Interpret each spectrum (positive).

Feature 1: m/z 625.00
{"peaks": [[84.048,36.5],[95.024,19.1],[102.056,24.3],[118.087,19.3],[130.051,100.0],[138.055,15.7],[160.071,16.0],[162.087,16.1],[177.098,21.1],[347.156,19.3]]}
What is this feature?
Likely inorganic or metal-containing ion. A better scan would help confirm this. Retention time: 0.5 min.

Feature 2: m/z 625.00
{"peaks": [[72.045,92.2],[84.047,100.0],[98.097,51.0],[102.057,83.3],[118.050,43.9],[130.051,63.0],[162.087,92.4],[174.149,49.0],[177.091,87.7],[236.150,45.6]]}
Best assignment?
Likely inorganic or metal-containing ion. A better scan would help confirm this. Retention time: 0.5 min.

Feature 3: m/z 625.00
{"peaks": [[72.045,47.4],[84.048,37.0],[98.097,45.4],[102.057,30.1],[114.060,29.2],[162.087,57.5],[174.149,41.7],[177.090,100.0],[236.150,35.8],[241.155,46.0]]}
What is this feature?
Likely inorganic or metal-containing ion. A better scan would help confirm this. Retention time: 0.5 min.

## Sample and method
Source given for the study: cover crops
Study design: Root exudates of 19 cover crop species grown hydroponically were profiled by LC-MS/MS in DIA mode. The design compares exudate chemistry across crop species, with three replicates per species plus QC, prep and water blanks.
Sample: method: UPLC T3 column, positive mode, Q-TOF DIA; setting: hydroponic; material: root exudate
Data set: CoverCrop RootExudates LCMS/MS DIA
Keywords: cover crops, root exudates
MassIVE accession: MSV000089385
